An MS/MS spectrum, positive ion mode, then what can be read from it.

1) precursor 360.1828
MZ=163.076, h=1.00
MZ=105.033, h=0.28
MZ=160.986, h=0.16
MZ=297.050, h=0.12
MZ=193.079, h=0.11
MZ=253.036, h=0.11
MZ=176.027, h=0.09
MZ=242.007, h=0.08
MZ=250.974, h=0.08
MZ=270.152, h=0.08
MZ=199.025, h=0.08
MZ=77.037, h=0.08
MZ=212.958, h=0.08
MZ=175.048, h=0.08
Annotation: Best ion formula, uncertain: C20H26NO5+. This scan alone may not settle the call. Elutes at 192 s.
Peaks:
105.033 C7H5O+
163.076 C10H11O2+

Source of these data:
MS platform: maXis
Run type: blank
Dataset: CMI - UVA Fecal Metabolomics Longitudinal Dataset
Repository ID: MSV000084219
